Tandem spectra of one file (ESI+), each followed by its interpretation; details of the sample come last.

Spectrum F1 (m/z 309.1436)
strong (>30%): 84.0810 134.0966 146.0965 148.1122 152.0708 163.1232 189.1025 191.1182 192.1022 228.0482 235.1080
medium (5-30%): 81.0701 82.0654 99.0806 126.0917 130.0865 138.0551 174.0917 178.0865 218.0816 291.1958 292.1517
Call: Tentative composition C15H21N2O5+. The call may need more than this one scan. It comes off at 2.7 min.
Fragment ions: 235.1080 C12H15N2O3+; 218.0816 C12H12NO3+; 192.1022 C11H14NO2+; 191.1182 C11H15N2O+; 189.1025 C11H13N2O+; 178.0865 C10H12NO2+; 174.0917 C11H12NO+; 163.1232 C10H15N2+; 152.0708 C8H10NO2+; 148.1122 C10H14N+; 146.0965 C10H12N+; 138.0551 C7H8NO2+; 134.0966 C9H12N+; 130.0865 C6H12NO2+; 126.0917 C7H12NO+; 99.0806 C6H11O+; 84.0810 C5H10N+; 82.0654 C5H8N+; 81.0701 C6H9+

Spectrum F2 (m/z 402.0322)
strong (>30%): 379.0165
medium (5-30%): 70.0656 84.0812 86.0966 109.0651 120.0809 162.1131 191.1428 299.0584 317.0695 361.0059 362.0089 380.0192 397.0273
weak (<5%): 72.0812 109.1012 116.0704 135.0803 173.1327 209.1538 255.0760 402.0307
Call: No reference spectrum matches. No confident formula. Fragments with one fitting formula: 162.1131 C7H16NO3+, 120.0809 C8H10N+, 109.0651 C7H9O+, 86.0966 C5H12N+, 84.0812 C5H10N+, 70.0656 C4H8N+. Often a marker: 86.0966 (leucine or isoleucine immonium); isomers are possible. It comes off at 3.0 min.

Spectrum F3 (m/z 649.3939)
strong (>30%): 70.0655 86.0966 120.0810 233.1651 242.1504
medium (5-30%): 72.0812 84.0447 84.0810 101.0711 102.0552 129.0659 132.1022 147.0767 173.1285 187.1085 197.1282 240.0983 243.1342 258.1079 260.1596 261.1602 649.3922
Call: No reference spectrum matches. No confident formula. Fragments with one fitting formula: 132.1022 C6H14NO2+, 129.0659 C5H9N2O2+, 120.0810 C8H10N+, 102.0552 C4H8NO2+, 101.0711 C4H9N2O+, 86.0966 C5H12N+, 84.0810 C5H10N+, 84.0447 C4H6NO+, 72.0812 C4H10N+, 70.0655 C4H8N+. Often a marker: 120.0810 (phenylalanine immonium), 86.0966 (leucine or isoleucine immonium), 84.0447 (glutamate or glutamine fragment); isomers are possible. It comes off at 2.7 min.

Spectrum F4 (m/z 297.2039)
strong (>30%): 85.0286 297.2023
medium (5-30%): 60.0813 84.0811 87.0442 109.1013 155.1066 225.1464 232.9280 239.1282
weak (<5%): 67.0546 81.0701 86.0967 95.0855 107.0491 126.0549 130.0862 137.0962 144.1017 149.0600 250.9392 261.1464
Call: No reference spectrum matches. No confident formula. Fragments with one fitting formula: 87.0442 C4H7O2+, 85.0286 C4H5O2+, 84.0811 C5H10N+, 60.0813 C3H10N+. Often a marker: 85.0286 (the acylcarnitine marker); isomers are possible. It comes off at 3.0 min.

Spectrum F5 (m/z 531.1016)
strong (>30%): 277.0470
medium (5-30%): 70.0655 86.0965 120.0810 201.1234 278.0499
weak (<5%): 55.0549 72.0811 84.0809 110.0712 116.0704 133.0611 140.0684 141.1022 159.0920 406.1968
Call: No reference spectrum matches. No confident formula. Fragments with one fitting formula: 120.0810 C8H10N+, 86.0965 C5H12N+, 70.0655 C4H8N+. It comes off at 3.1 min.

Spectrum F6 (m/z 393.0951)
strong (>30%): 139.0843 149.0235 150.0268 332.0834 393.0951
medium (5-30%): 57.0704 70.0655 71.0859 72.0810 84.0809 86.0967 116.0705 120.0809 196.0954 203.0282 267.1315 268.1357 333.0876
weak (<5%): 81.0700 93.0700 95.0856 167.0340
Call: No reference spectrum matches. No confident formula. Fragments with one fitting formula: 120.0809 C8H10N+, 116.0705 C5H10NO2+, 95.0856 C7H11+, 86.0967 C5H12N+, 84.0809 C5H10N+, 81.0700 C6H9+, 72.0810 C4H10N+, 71.0859 C5H11+, 70.0655 C4H8N+, 57.0704 C4H9+. Often a marker: 120.0809 (phenylalanine immonium), 86.0967 (leucine or isoleucine immonium), 70.0655 (proline immonium); isomers are possible. It comes off at 3.0 min.

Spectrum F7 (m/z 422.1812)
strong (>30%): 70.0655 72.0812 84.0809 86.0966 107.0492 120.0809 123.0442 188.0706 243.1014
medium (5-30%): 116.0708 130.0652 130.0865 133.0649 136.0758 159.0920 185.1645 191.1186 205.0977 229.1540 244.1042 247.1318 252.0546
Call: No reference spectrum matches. No confident formula. Fragments with one fitting formula: 159.0920 C10H11N2+, 130.0865 C6H12NO2+, 130.0652 C9H8N+, 120.0809 C8H10N+, 116.0708 C5H10NO2+, 86.0966 C5H12N+, 84.0809 C5H10N+, 72.0812 C4H10N+, 70.0655 C4H8N+. Often a marker: 120.0809 (phenylalanine immonium), 86.0966 (leucine or isoleucine immonium), 84.0809 (lysine or pipecolate immonium); isomers are possible. It comes off at 2.8 min.

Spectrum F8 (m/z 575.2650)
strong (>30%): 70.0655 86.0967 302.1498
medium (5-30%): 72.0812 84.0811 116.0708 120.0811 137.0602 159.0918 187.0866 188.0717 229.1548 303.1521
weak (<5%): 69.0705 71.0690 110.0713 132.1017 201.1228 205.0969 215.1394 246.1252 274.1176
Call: Tentative composition C30H35N6O6+. This scan alone may not settle the call. It comes off at 3.1 min.
Fragment ions: 302.1498 C16H20N3O3+; 229.1548 C11H21N2O3+; 215.1394 C10H19N2O3+; 205.0969 C11H13N2O2+; 188.0717 C11H10NO2+; 187.0866 C11H11N2O+; 159.0918 C10H11N2+; 137.0602 C8H9O2+; 120.0811 C8H10N+; 116.0708 C5H10NO2+; 110.0713 C5H8N3+; 86.0967 C5H12N+; 84.0811 C5H10N+; 72.0812 C4H10N+; 70.0655 C4H8N+

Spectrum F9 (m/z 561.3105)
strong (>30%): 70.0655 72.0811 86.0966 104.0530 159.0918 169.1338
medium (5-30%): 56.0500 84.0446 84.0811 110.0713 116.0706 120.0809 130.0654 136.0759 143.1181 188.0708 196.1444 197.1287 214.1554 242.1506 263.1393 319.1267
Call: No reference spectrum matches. No confident formula. Fragments with one fitting formula: 159.0918 C10H11N2+, 130.0654 C9H8N+, 120.0809 C8H10N+, 116.0706 C5H10NO2+, 86.0966 C5H12N+, 84.0811 C5H10N+, 84.0446 C4H6NO+, 72.0811 C4H10N+, 70.0655 C4H8N+, 56.0500 C3H6N+. Often a marker: 159.0918 (tryptophan immonium), 120.0809 (phenylalanine immonium), 86.0966 (leucine or isoleucine immonium); isomers are possible. It comes off at 2.7 min.

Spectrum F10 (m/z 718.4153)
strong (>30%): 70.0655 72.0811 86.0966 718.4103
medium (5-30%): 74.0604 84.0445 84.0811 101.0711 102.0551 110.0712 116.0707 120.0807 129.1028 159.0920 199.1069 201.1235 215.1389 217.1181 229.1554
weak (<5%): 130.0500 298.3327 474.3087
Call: Ion C33H57N7NaO9+, likely [M+Na]+ of C33H57N7O9; structure open. Another ion of the same compound would help confirm this. It comes off at 2.6 min.
Fragment ions: 718.4103 C33H57N7NaO9+ (precursor); 215.1389 C10H19N2O3+; 201.1235 C9H17N2O3+; 199.1069 C9H15N2O3+; 159.0920 C10H11N2+; 130.0500 C5H8NO3+; 129.1028 C6H13N2O+; 120.0807 C8H10N+; 116.0707 C5H10NO2+; 110.0712 C5H8N3+; 102.0551 C4H8NO2+; 101.0711 C4H9N2O+; 86.0966 C5H12N+; 84.0811 C5H10N+; 84.0445 C4H6NO+; 74.0604 C3H8NO+; 72.0811 C4H10N+; 70.0655 C4H8N+

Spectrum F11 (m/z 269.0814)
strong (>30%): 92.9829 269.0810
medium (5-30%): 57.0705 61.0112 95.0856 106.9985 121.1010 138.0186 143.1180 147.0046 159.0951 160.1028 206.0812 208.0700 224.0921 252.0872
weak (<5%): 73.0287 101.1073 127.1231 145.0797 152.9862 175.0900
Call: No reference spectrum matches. No confident formula. Fragments with one fitting formula: 57.0705 C4H9+. It comes off at 3.0 min.

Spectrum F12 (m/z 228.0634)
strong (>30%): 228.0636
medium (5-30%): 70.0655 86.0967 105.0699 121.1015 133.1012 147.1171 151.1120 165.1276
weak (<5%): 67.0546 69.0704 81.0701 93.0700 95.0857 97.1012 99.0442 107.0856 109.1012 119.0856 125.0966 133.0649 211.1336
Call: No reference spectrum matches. No confident formula. Fragments with one fitting formula: 119.0856 C9H11+, 105.0699 C8H9+, 93.0700 C7H9+, 86.0967 C5H12N+, 81.0701 C6H9+, 70.0655 C4H8N+, 69.0704 C5H9+, 67.0546 C5H7+. Often a marker: 86.0967 (leucine or isoleucine immonium), 70.0655 (proline immonium); isomers are possible. It comes off at 2.6 min.

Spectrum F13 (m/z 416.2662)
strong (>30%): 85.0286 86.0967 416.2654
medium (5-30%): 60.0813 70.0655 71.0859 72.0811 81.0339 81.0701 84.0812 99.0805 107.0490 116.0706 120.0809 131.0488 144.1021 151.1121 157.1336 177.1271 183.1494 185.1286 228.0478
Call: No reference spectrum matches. No confident formula. Fragments with one fitting formula: 151.1121 C10H15O+, 144.1021 C7H14NO2+, 120.0809 C8H10N+, 116.0706 C5H10NO2+, 86.0967 C5H12N+, 85.0286 C4H5O2+, 84.0812 C5H10N+, 81.0701 C6H9+, 81.0339 C5H5O+, 72.0811 C4H10N+, 71.0859 C5H11+, 70.0655 C4H8N+, 60.0813 C3H10N+. Often a marker: 120.0809 (phenylalanine immonium), 86.0967 (leucine or isoleucine immonium), 85.0286 (the acylcarnitine marker); isomers are possible. It comes off at 2.6 min.

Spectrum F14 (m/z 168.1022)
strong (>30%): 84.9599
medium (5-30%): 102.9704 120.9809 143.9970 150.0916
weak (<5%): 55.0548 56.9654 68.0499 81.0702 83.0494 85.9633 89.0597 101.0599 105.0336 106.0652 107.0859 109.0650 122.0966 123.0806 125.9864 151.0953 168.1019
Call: Ion formula C9H14NO2+; adduct and structure open. Some main peaks are unassigned, so the spectrum may be mixed. It comes off at 3.1 min.

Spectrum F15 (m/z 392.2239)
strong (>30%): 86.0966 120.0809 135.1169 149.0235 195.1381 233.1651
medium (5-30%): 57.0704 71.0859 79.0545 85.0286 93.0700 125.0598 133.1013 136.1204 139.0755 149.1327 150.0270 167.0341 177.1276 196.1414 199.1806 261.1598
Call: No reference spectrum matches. No confident formula. Fragments with one fitting formula: 149.1327 C11H17+, 135.1169 C10H15+, 133.1013 C10H13+, 120.0809 C8H10N+, 93.0700 C7H9+, 86.0966 C5H12N+, 85.0286 C4H5O2+, 79.0545 C6H7+, 71.0859 C5H11+, 57.0704 C4H9+. Often a marker: 120.0809 (phenylalanine immonium), 86.0966 (leucine or isoleucine immonium); isomers are possible. It comes off at 2.9 min.

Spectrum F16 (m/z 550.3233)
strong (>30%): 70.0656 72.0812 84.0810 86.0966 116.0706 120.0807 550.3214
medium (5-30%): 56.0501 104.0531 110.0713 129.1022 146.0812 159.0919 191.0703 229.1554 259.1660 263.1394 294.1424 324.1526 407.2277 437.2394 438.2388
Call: Ion C25H45N5NaO7+, likely [M+Na]+ of C25H45N5O7; structure open. Another ion of the same compound would help confirm this. It comes off at 2.7 min.
Fragment ions: 550.3214 C25H45N5NaO7+ (precursor); 191.0703 C11H11O3+; 159.0919 C10H11N2+; 146.0812 C6H12NO3+; 129.1022 C6H13N2O+; 120.0807 C8H10N+; 116.0706 C5H10NO2+; 110.0713 C5H8N3+; 86.0966 C5H12N+; 84.0810 C5H10N+; 72.0812 C4H10N+; 70.0656 C4H8N+; 56.0501 C3H6N+

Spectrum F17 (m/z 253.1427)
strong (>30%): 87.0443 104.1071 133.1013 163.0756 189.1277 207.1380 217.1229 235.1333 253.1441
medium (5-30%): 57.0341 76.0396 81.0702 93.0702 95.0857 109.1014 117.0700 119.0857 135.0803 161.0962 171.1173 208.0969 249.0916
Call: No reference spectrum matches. No confident formula. Mass differences fit H2O to 235.1333, CH2O2 to 207.1380, CH2O2 + H2O to 189.1277. Fragments with one fitting formula: 133.1013 C10H13+, 119.0857 C9H11+, 117.0700 C9H9+, 109.1014 C8H13+, 104.1071 C5H14NO+, 95.0857 C7H11+, 93.0702 C7H9+, 87.0443 C4H7O2+, 81.0702 C6H9+, 76.0396 C2H6NO2+, 57.0341 C3H5O+. Often a marker: 104.1071 (choline); isomers are possible. It comes off at 2.8 min.

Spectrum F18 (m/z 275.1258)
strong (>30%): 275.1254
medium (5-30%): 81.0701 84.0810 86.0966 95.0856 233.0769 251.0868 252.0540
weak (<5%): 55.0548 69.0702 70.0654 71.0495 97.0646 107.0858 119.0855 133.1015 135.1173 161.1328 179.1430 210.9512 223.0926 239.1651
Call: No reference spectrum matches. No confident formula. Fragments with one fitting formula: 161.1328 C12H17+, 135.1173 C10H15+, 133.1015 C10H13+, 119.0855 C9H11+, 107.0858 C8H11+, 95.0856 C7H11+, 86.0966 C5H12N+, 84.0810 C5H10N+, 81.0701 C6H9+, 71.0495 C4H7O+, 70.0654 C4H8N+, 69.0702 C5H9+, 55.0548 C4H7+. Often a marker: 86.0966 (leucine or isoleucine immonium), 84.0810 (lysine or pipecolate immonium), 70.0654 (proline immonium); isomers are possible. It comes off at 2.8 min.

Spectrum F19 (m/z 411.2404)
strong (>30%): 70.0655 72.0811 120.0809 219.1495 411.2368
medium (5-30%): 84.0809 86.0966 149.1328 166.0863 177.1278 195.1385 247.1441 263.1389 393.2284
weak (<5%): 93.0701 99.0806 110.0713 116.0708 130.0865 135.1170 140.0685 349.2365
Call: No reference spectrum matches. Tentative formulas, best first: C23H31N4O3+ (score 0.25, explains 100%). Fragments with one fitting formula: 149.1328 C11H17+, 120.0809 C8H10N+, 86.0966 C5H12N+, 84.0809 C5H10N+, 72.0811 C4H10N+, 70.0655 C4H8N+. Often a marker: 120.0809 (phenylalanine immonium), 70.0655 (proline immonium); isomers are possible. It comes off at 2.9 min.

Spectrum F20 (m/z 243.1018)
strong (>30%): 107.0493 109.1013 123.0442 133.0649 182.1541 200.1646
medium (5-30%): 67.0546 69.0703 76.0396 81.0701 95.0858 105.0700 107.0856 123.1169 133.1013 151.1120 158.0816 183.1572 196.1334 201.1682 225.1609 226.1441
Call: Ion formula C15H15O3+; adduct and structure open. It comes off at 3.0 min.

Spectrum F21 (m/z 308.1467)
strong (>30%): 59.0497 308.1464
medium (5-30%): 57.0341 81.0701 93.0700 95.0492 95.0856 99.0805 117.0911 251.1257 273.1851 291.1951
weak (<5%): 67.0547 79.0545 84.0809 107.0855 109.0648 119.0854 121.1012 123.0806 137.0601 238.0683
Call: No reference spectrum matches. No confident formula. Fragments with one fitting formula: 95.0856 C7H11+, 93.0700 C7H9+, 81.0701 C6H9+, 59.0497 C3H7O+, 57.0341 C3H5O+. It comes off at 2.9 min.

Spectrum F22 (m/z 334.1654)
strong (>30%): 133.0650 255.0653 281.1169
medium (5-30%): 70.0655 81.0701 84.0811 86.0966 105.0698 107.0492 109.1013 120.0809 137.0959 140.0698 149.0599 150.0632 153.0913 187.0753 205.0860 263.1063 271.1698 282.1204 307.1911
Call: Tentative composition C18H24NO5+. This scan alone may not settle the call. It comes off at 2.8 min.
Fragment ions: 281.1169 C18H17O3+; 263.1063 C18H15O2+; 205.0860 C12H13O3+; 187.0753 C12H11O2+; 153.0913 C9H13O2+; 149.0599 C9H9O2+; 137.0959 C9H13O+; 133.0650 C9H9O+; 109.1013 C8H13+; 107.0492 C7H7O+; 105.0698 C8H9+; 81.0701 C6H9+

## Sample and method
Organism or sample type: Mus musculus
Instrument: QExactive
Preparation in this study: Fecal pellets dried, homogenized, extracted with 50% methanol, resuspended in 50:50 methanol/water. UHPLC Kinetex C18 with water/acetonitrile 0.1% formic acid gradient, Q Exactive, positive mode, data-dependent MS2.
Material: feces
Time: 1 week
Strain: DBA/2J
Title: Mouse Paroxetine administration
